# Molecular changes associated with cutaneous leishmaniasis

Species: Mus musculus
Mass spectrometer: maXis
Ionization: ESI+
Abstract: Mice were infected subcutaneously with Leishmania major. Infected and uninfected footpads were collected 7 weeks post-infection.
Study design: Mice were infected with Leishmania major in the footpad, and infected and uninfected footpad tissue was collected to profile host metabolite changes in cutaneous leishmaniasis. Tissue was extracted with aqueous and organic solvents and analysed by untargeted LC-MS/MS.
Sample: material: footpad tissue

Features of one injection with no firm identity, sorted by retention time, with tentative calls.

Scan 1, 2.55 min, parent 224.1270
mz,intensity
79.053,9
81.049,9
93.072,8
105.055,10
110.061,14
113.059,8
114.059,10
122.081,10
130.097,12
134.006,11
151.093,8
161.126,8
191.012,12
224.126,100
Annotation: By mass alone: 122.081 C4H12NO3+.

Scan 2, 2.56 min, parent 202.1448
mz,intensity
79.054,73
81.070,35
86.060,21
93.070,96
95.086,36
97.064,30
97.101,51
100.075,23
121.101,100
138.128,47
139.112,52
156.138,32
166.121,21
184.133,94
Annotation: Ion C10H20NO3+, likely [M+H]+ of C10H19NO3; structure open. Likely class: Fatty Acyls. A better scan would help confirm this. (p = 0.92).
Candidates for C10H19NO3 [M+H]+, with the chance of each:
  10-amino-10-oxodecanoic acid, NC(=O)CCCCCCCCC(=O)O, p=36%
  other, p=64%
Peak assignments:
  184.133 = C10H18NO2+ (loss of H2O)
  166.121 = C10H16NO+ (loss of 2 H2O)
  156.138 = C9H18NO+ (loss of CH2O2)
  139.112 = C9H15O+ (loss of CH5NO2)
  138.128 = C9H16N+ (loss of CH2O2 + H2O)
  121.101 = C9H13+ (loss of CH7NO3)
  100.075 = C5H10NO+ (loss of C5H10O2)
  97.101 = C7H13+ (loss of C3H7NO3)
  97.064 = C6H9O+ (loss of C4H11NO2)
  95.086 = C7H11+ (loss of C3H9NO3)
  93.070 = C7H9+ (loss of C3H11NO3)
  86.060 = C4H8NO+ (loss of C6H12O2)
  81.070 = C6H9+ (loss of C4H11NO3)
  79.054 = C6H7+ (loss of C4H13NO3)

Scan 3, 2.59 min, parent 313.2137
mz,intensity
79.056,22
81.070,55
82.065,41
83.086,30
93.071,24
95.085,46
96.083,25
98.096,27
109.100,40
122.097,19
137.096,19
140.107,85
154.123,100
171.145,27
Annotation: Best ion formula, uncertain: C16H29N2O4+. A better scan would help confirm this. (p = 0.73).
Peak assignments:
  154.123 = C9H16NO+ (loss of C7H13NO3)
  140.107 = C8H14NO+ (loss of C8H15NO3)
  137.096 = C9H13O+ (loss of C7H16N2O3)
  122.097 = C8H12N+ (loss of C8H17NO4)
  109.100 = C8H13+
  98.096 = C6H12N+
  95.085 = C7H11+
  93.071 = C7H9+
  83.086 = C6H11+
  82.065 = C5H8N+
  81.070 = C6H9+
  79.056 = C6H7+

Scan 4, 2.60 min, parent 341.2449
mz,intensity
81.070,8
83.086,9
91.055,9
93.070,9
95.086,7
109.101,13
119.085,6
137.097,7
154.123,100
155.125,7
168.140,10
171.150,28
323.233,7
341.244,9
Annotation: Ion C18H33N2O4+, likely [M+H]+ of C18H32N2O4; structure open. (p = 0.89).
Peak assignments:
  341.244 = C18H33N2O4+ (precursor)
  323.233 = C18H31N2O3+ (loss of H2O)
  171.150 = C9H19N2O+ (loss of C9H14O3)
  168.140 = C10H18NO+ (loss of C8H15NO3)
  154.123 = C9H16NO+ (loss of C9H17NO3)
  137.097 = C9H13O+
  119.085 = C9H11+
  109.101 = C8H13+
  95.086 = C7H11+
  93.070 = C7H9+
  91.055 = C7H7+
  83.086 = C6H11+
  81.070 = C6H9+

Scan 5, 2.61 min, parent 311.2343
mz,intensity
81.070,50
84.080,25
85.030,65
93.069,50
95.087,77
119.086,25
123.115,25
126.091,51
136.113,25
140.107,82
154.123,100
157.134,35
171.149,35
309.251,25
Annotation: Tentative formulas, best first: C17H31N2O3+ 0.33. By mass alone: 95.087 C7H11+, 85.030 C4H5O2+, 84.080 C5H10N+. Often a marker: 84.080 (lysine or pipecolate immonium); isomers are possible.

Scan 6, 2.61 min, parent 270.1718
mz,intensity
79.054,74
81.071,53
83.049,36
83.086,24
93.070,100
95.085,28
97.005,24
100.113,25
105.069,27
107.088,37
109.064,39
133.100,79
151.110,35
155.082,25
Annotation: Best ion formula, uncertain: C14H24NO4+. (p = 0.81).
Peak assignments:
  133.100 = C10H13+ (loss of C4H11NO4)
  109.064 = C7H9O+ (loss of C7H15NO3)
  105.069 = C8H9+ (loss of C6H15NO4)
  100.113 = C6H14N+ (loss of C8H10O4)
  95.085 = C7H11+ (loss of C7H13NO4)
  93.070 = C7H9+ (loss of C7H15NO4)
  83.086 = C6H11+ (loss of C8H13NO4)
  83.049 = C5H7O+ (loss of C9H17NO3)
  81.071 = C6H9+ (loss of C8H15NO4)
  79.054 = C6H7+ (loss of C8H17NO4)

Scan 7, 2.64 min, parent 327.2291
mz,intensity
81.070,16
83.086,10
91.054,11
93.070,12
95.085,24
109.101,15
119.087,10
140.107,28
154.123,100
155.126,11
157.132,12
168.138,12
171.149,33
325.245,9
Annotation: Best ion formula, uncertain: C17H31N2O4+. (p = 0.77).
Peak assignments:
  171.149 = C9H19N2O+ (loss of C8H12O3)
  168.138 = C10H18NO+ (loss of C7H13NO3)
  157.132 = C8H17N2O+ (loss of C9H14O3)
  154.123 = C9H16NO+ (loss of C8H15NO3)
  140.107 = C8H14NO+ (loss of C9H17NO3)
  119.087 = C9H11+
  109.101 = C8H13+
  95.085 = C7H11+
  93.070 = C7H9+
  91.054 = C7H7+
  83.086 = C6H11+
  81.070 = C6H9+

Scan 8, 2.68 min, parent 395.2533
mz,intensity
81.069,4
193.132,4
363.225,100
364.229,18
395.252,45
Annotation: Best ion formula, uncertain: C19H36N2NaO5+. A better scan would help confirm this. (p = 0.87).
Peak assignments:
  395.252 = C19H36N2NaO5+ (precursor)
  363.225 = C18H32N2NaO4+ (loss of CH4O)

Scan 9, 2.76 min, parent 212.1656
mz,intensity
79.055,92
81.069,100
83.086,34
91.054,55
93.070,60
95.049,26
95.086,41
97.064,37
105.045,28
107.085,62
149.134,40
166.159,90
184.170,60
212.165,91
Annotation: The ion is C12H22NO2+. A better scan would help confirm this. (p = 0.98).
Peak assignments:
  212.165 = C12H22NO2+ (precursor)
  184.170 = C11H22NO+ (loss of CO)
  166.159 = C11H20N+ (loss of CH2O2)
  149.134 = C11H17+ (loss of CH5NO2)
  107.085 = C8H11+ (loss of C4H11NO2)
  97.064 = C6H9O+ (loss of C6H13NO)
  95.086 = C7H11+ (loss of C5H11NO2)
  95.049 = C6H7O+ (loss of C6H15NO)
  93.070 = C7H9+ (loss of C5H13NO2)
  91.054 = C7H7+ (loss of C5H15NO2)
  83.086 = C6H11+ (loss of C6H11NO2)
  81.069 = C6H9+ (loss of C6H13NO2)
  79.055 = C6H7+ (loss of C6H15NO2)

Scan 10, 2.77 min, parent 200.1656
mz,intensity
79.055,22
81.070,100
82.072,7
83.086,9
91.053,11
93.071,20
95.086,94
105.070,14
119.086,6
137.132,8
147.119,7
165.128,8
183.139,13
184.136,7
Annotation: Best ion formula, uncertain: C11H22NO2+. (p = 0.82).
Peak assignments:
  183.139 = C11H19O2+ (loss of NH3)
  165.128 = C11H17O+ (loss of H2O + NH3)
  147.119 = C11H15+ (loss of 2 H2O + NH3)
  137.132 = C10H17+ (loss of CH5NO2)
  119.086 = C9H11+ (loss of C2H11NO2)
  105.070 = C8H9+ (loss of C3H13NO2)
  95.086 = C7H11+ (loss of C4H11NO2)
  93.071 = C7H9+ (loss of C4H13NO2)
  91.053 = C7H7+ (loss of C4H15NO2)
  83.086 = C6H11+ (loss of C5H11NO2)
  81.070 = C6H9+ (loss of C5H13NO2)
  79.055 = C6H7+ (loss of C5H15NO2)

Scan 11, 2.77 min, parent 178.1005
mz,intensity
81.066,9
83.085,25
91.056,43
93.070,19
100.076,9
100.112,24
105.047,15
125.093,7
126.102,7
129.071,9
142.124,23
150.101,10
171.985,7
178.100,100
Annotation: Mass differences fit HCl to 142.124. By mass alone: 100.112 C6H14N+, 83.085 C6H11+.

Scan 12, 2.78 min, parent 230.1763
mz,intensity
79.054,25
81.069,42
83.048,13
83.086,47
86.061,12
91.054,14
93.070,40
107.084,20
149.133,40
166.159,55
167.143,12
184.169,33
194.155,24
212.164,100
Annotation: Ion C12H24NO3+, likely [M+H]+ of C12H23NO3; structure open. A better scan would help confirm this. (p = 0.92).
Candidates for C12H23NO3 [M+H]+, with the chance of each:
  12-amino-12-oxododecanoic acid, NC(=O)CCCCCCCCCCC(=O)O (in silico), p=19%
  other, p=81%
Peak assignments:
  212.164 = C12H22NO2+ (loss of H2O)
  194.155 = C12H20NO+ (loss of 2 H2O)
  184.169 = C11H22NO+ (loss of CH2O2)
  167.143 = C11H19O+ (loss of CH5NO2)
  166.159 = C11H20N+ (loss of CH2O2 + H2O)
  149.133 = C11H17+ (loss of CH7NO3)
  107.084 = C8H11+ (loss of C4H13NO3)
  93.070 = C7H9+ (loss of C5H15NO3)
  91.054 = C7H7+ (loss of C5H17NO3)
  86.061 = C4H8NO+ (loss of C8H16O2)
  83.086 = C6H11+ (loss of C6H13NO3)
  83.048 = C5H7O+ (loss of C7H17NO2)
  81.069 = C6H9+ (loss of C6H15NO3)
  79.054 = C6H7+ (loss of C6H17NO3)

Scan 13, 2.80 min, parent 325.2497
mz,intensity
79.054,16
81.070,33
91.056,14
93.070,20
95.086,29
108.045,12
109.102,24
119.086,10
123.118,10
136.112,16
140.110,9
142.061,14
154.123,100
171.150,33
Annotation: Best ion formula, uncertain: C18H33N2O3+. (p = 0.77).
Peak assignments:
  171.150 = C9H19N2O+ (loss of C9H14O2)
  154.123 = C9H16NO+ (loss of C9H17NO2)
  136.112 = C9H14N+ (loss of C9H19NO3)
  123.118 = C9H15+
  119.086 = C9H11+
  109.102 = C8H13+
  108.045 = C6H6NO+
  95.086 = C7H11+
  93.070 = C7H9+
  91.056 = C7H7+
  81.070 = C6H9+
  79.054 = C6H7+

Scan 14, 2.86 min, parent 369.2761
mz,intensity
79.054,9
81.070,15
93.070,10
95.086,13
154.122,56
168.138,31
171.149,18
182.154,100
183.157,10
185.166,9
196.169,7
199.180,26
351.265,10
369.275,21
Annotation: Best ion formula, uncertain: C20H37N2O4+. A better scan would help confirm this. (p = 0.70).
Candidates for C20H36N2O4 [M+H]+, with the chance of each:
  NCC1(CC(=O)OCCOC(=O)CC2(CN)CCCCC2)CCCCC1, p=24%
  other, p=76%
Peak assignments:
  369.275 = C20H37N2O4+ (precursor)
  351.265 = C20H35N2O3+ (loss of H2O)
  199.180 = C11H23N2O+ (loss of C9H14O3)
  196.169 = C12H22NO+ (loss of C8H15NO3)
  185.166 = C10H21N2O+ (loss of C10H16O3)
  182.154 = C11H20NO+ (loss of C9H17NO3)
  171.149 = C9H19N2O+ (loss of C11H18O3)
  168.138 = C10H18NO+
  154.122 = C9H16NO+
  95.086 = C7H11+
  93.070 = C7H9+
  81.070 = C6H9+
  79.054 = C6H7+

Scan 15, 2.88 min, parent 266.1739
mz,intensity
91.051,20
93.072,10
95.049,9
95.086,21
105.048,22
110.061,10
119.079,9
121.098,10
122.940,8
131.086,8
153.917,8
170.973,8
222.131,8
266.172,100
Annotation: The ion is C13H25NNaO3+. This ion alone may not settle the call.

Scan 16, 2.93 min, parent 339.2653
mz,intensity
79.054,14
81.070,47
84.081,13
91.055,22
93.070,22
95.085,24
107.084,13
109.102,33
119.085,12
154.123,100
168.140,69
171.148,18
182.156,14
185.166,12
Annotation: Best ion formula, uncertain: C19H35N2O3+. (p = 0.63).
Peak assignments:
  185.166 = C10H21N2O+ (loss of C9H14O2)
  182.156 = C11H20NO+ (loss of C8H15NO2)
  171.148 = C9H19N2O+ (loss of C10H16O2)
  168.140 = C10H18NO+ (loss of C9H17NO2)
  154.123 = C9H16NO+ (loss of C10H19NO2)
  119.085 = C9H11+
  109.102 = C8H13+
  95.085 = C7H11+
  93.070 = C7H9+
  91.055 = C7H7+
  84.081 = C5H10N+
  81.070 = C6H9+
  79.054 = C6H7+

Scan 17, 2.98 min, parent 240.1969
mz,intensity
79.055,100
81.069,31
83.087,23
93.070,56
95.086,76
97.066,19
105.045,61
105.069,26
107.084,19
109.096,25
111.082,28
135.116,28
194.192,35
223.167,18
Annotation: Best ion formula, uncertain: C14H26NO2+. (p = 0.66).
Peak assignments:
  194.192 = C13H24N+ (loss of CH2O2)
  135.116 = C10H15+ (loss of C4H11NO2)
  111.082 = C7H11O+ (loss of C7H15NO)
  107.084 = C8H11+ (loss of C6H15NO2)
  105.069 = C8H9+ (loss of C6H17NO2)
  97.066 = C6H9O+ (loss of C8H17NO)
  95.086 = C7H11+ (loss of C7H15NO2)
  93.070 = C7H9+ (loss of C7H17NO2)
  83.087 = C6H11+ (loss of C8H15NO2)
  81.069 = C6H9+ (loss of C8H17NO2)
  79.055 = C6H7+ (loss of C8H19NO2)

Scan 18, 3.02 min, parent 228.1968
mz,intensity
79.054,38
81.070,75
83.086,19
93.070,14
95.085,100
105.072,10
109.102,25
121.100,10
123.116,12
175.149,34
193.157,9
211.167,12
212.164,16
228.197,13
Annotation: Ion C13H26NO2+, likely [M+NH4]+ of C13H22O2; structure open. (p = 0.72).
Peak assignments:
  228.197 = C13H26NO2+ (precursor)
  212.164 = C12H22NO2+ (loss of CH4)
  211.167 = C13H23O2+ (loss of NH3)
  193.157 = C13H21O+ (loss of H2O + NH3)
  175.149 = C13H19+ (loss of 2 H2O + NH3)
  123.116 = C9H15+ (loss of C4H11NO2)
  121.100 = C9H13+ (loss of C4H13NO2)
  109.102 = C8H13+ (loss of C5H13NO2)
  95.085 = C7H11+ (loss of C6H15NO2)
  93.070 = C7H9+ (loss of C6H17NO2)
  83.086 = C6H11+ (loss of C7H15NO2)
  81.070 = C6H9+ (loss of C7H17NO2)
  79.054 = C6H7+ (loss of C7H19NO2)

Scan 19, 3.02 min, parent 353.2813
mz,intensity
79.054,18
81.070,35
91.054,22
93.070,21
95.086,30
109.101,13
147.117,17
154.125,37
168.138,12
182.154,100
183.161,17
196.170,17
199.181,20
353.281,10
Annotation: Unassigned.

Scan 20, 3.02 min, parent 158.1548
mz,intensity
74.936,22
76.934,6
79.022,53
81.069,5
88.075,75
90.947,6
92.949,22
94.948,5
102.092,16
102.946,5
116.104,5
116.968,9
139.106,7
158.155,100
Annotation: Ion C9H20NO+, likely [M+H]+ of C9H19NO; structure open.

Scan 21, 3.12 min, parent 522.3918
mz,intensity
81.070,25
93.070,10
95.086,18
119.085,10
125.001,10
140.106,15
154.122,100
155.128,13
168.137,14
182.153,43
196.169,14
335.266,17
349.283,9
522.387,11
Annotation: Tentative formulas, best first: C29H52N3O5+ 0.17.

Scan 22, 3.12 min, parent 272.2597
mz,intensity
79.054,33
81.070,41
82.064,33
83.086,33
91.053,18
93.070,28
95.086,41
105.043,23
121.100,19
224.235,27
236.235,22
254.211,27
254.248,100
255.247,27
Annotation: Ion C16H34NO2+, likely [M+H]+ of C16H33NO2; structure open. (p = 0.87).
Peak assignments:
  254.248 = C16H32NO+ (loss of H2O)
  121.100 = C9H13+ (loss of C7H21NO2)
  95.086 = C7H11+ (loss of C9H23NO2)
  93.070 = C7H9+ (loss of C9H25NO2)
  91.053 = C7H7+ (loss of C9H27NO2)
  83.086 = C6H11+ (loss of C10H23NO2)
  82.064 = C5H8N+ (loss of C11H26O2)
  81.070 = C6H9+ (loss of C10H25NO2)
  79.054 = C6H7+ (loss of C10H27NO2)

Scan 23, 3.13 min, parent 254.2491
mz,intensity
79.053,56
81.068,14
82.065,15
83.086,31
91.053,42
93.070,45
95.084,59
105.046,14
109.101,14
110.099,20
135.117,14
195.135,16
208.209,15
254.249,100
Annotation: The ion is C16H32NO+. A better scan would help confirm this. (p = 0.96).
Peak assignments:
  254.249 = C16H32NO+ (precursor)
  135.117 = C10H15+ (loss of C6H17NO)
  109.101 = C8H13+ (loss of C8H19NO)
  95.084 = C7H11+ (loss of C9H21NO)
  93.070 = C7H9+ (loss of C9H23NO)
  91.053 = C7H7+ (loss of C9H25NO)
  83.086 = C6H11+ (loss of C10H21NO)
  82.065 = C5H8N+ (loss of C11H24O)
  81.068 = C6H9+ (loss of C10H23NO)
  79.053 = C6H7+ (loss of C10H25NO)

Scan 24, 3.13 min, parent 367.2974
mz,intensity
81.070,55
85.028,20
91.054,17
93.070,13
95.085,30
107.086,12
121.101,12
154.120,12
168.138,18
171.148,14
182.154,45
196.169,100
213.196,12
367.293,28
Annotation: Tentative formulas, best first: C21H39N2O3+ 0.76. Top candidate: [M+H]+ of C21H38N2O3. Assuming C21H39N2O3+: fragment formulas: 213.196 C12H25N2O+, 196.169 C12H22NO+, 182.154 C11H20NO+, 171.148 C9H19N2O+, 168.138 C10H18NO+, 121.101 C9H13+, 107.086 C8H11+, 95.085 C7H11+, 93.070 C7H9+, 91.054 C7H7+, 85.028 C4H5O2+, 81.070 C6H9+.

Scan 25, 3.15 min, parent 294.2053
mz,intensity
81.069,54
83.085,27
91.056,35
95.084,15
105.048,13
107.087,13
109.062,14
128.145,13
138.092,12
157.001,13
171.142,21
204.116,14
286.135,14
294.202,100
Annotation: Ion C15H29NNaO3+, likely [M+Na]+ of C15H29NO3; structure open. This ion alone may not settle the call. (p = 0.90).
Peak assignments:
  294.202 = C15H29NNaO3+ (precursor)
  138.092 = C8H12NO+ (loss of C7H17NaO2)
  128.145 = C8H18N+ (loss of C7H11NaO3)
  109.062 = C5H10NaO+ (loss of C10H19NO2)
  107.087 = C8H11+ (loss of C7H18NNaO3)
  91.056 = C7H7+
  83.085 = C6H11+

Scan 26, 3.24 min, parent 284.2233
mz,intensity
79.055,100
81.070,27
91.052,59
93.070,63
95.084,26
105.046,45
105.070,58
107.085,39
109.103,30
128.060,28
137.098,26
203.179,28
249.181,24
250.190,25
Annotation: The ion is C16H30NO3+. Much of the strong signal is not assigned to this ion.

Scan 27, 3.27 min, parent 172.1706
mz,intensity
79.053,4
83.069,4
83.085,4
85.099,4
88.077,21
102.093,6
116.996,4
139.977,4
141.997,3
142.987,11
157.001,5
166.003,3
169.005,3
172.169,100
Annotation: Best ion formula, uncertain: C10H22NO+. A better scan would help confirm this.

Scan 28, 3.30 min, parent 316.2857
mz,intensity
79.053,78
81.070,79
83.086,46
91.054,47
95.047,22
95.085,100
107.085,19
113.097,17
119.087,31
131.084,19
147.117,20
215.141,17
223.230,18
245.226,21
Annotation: Best ion formula, uncertain: C18H38NO3+. (p = 0.69).
Peak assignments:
  245.226 = C18H29+ (loss of H9NO3)
  147.117 = C11H15+ (loss of C7H23NO3)
  131.084 = C10H11+ (loss of C8H27NO3)
  119.087 = C9H11+ (loss of C9H27NO3)
  113.097 = C7H13O+
  107.085 = C8H11+
  95.085 = C7H11+
  91.054 = C7H7+
  83.086 = C6H11+
  81.070 = C6H9+
  79.053 = C6H7+

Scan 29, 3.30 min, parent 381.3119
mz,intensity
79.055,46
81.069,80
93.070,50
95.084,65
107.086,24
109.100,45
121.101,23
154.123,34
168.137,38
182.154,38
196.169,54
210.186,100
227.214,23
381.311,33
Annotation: Best ion formula, uncertain: C22H41N2O3+. (p = 0.65).
Peak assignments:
  381.311 = C22H41N2O3+ (precursor)
  227.214 = C13H27N2O+ (loss of C9H14O2)
  210.186 = C13H24NO+ (loss of C9H17NO2)
  196.169 = C12H22NO+ (loss of C10H19NO2)
  182.154 = C11H20NO+ (loss of C11H21NO2)
  168.137 = C10H18NO+
  154.123 = C9H16NO+
  121.101 = C9H13+
  109.100 = C8H13+
  107.086 = C8H11+
  95.084 = C7H11+
  93.070 = C7H9+
  81.069 = C6H9+
  79.055 = C6H7+
